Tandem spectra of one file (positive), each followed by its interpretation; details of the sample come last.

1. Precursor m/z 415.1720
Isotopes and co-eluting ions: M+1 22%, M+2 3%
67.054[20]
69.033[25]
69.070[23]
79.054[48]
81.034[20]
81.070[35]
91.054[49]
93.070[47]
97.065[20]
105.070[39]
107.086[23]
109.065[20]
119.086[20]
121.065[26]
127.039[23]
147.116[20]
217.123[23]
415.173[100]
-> Small ions: 127.039 C6H7O3+, 121.065 C8H9O+, 119.086 C9H11+, 109.065 C7H9O+, 107.086 C8H11+, 105.070 C8H9+, 97.065 C6H9O+, 93.070 C7H9+, 91.054 C7H7+, 81.070 C6H9+, 81.034 C5H5O+, 79.054 C6H7+, 69.070 C5H9+, 69.033 C4H5O+, 67.054 C5H7+. Often a marker: 91.054 (benzyl or tropylium); isomers are possible. Tentative formulas, best first: C21H28NaO7+ (score 0.41, explains 92%). Eluted at 388 s. Energy setting: 60.

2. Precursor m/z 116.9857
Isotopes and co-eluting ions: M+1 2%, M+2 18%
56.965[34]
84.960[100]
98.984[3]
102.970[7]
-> Likely inorganic or metal-containing ion. Eluted at 391 s. Energy setting: 60.

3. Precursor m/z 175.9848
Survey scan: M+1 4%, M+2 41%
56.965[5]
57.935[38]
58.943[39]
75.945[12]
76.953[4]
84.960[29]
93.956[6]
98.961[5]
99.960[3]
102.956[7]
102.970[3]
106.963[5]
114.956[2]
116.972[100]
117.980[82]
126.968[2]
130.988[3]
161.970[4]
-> Likely inorganic or metal-containing ion. Eluted at 393 s. Energy setting: 60.

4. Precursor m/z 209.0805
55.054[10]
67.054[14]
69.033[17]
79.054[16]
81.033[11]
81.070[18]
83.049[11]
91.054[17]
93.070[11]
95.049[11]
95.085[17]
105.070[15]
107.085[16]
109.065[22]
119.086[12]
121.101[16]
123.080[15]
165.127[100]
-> C11H13O4+; most likely C11H12O4 as [M+H]+. No structure assigned. The spectrum may be mixed. Eluted at 397 s. Energy setting: 60.
Peak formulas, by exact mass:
  55.054 = C4H7+
  67.054 = C5H7+
  69.033 = C4H5O+
  79.054 = C6H7+
  81.033 = C5H5O+
  81.070 = C6H9+
  83.049 = C5H7O+
  91.054 = C7H7+
  93.070 = C7H9+
  95.049 = C6H7O+
  95.085 = C7H11+
  105.070 = C8H9+
  107.085 = C8H11+
  109.065 = C7H9O+
  119.086 = C9H11+ (loss of C2H2O4)
  121.101 = C9H13+ (loss of C2O4)
  123.080 = C8H11O+ (loss of C3H2O3)

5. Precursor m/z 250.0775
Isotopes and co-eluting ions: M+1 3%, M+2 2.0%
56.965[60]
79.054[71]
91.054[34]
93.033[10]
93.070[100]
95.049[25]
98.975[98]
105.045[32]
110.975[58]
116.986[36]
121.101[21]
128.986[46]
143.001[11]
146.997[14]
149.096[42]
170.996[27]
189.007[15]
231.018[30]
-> Likely multiply charged ion. Another ion of the same compound would help confirm this. Eluted at 399 s. Energy setting: 60.

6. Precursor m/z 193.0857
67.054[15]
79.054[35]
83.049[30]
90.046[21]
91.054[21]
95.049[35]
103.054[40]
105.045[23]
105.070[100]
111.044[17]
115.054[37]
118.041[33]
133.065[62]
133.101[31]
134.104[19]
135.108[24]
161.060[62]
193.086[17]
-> [M+H-H2O]+ of C11H14O4, probably Sinapyl alcohol, COc1cc(C=CCO)cc(OC)c1O. The spectrum may be mixed. Eluted at 402 s. Energy setting: 60.
Chance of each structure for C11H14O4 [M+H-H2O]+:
  Sinapyl alcohol, COc1cc(C=CCO)cc(OC)c1O 0.80
  other 0.20
Peak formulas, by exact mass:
  67.054 = C5H7+
  79.054 = C6H7+
  83.049 = C5H7O+
  90.046 = C7H6+•
  91.054 = C7H7+ benzyl/tropylium
  95.049 = C6H7O+ (loss of C5H6O2)
  103.054 = C8H7+ (loss of C3H6O3)
  105.070 = C8H9+ (loss of C3H4O3)
  111.044 = C6H7O2+ (loss of C5H6O)
  115.054 = C9H7+ (loss of C2H6O3)
  118.041 = C8H6O+•
  133.065 = C9H9O+ (loss of C2H4O2)
  161.060 = C10H9O2+ (loss of CH4O)
  193.086 = C11H13O3+ (precursor)

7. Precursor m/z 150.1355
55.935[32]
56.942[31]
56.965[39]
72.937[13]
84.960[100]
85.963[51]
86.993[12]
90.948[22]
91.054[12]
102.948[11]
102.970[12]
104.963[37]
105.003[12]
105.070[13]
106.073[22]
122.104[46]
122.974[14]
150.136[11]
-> Ion formula probably C11H17+. The selected precursor is its M+1 isotope peak. The spectrum may be mixed. Eluted at 406 s. Energy setting: 60.

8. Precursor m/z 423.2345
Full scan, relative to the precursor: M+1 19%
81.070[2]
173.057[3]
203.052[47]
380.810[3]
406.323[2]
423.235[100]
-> Ion formula probably C21H36NaO7+. Likely class: Prenol lipids. Eluted at 406 s. Energy setting: 60.
Chance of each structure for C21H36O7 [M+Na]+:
  CC(C)=C1CCC2(C)C(O)CCC(C)(OC3OC(CO)C(O)C(O)C3O)C2C1 0.12
  Atractyloside C, C=C1CC(O)CC2(C)CCC(C(C)(C)OC3OC(CO)C(O)C(O)C3O)CC12 0.04
  C=C1CCC(O)C2(C)CCC(C(C)(C)OC3OC(CO)C(O)C(O)C3O)CC12 0.04
  other 0.80
Peak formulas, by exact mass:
  81.070 = C6H9+
  173.057 = C9H10NaO2+
  203.052 = C6H12NaO6+
  423.235 = C21H36NaO7+ (precursor)

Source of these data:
Species: Quercus ilex
Instrument: Thermo Q Exactive Orbitrap
This injection: material: leaf; treatment: combined stress (P. cinnamomi inoculation plus drought); time: day 12; method: positive mode; chromatography: Reversed phase; ACQUITY UPLC BEH C18 (100 x 2.1mm,1.7um)
Dataset: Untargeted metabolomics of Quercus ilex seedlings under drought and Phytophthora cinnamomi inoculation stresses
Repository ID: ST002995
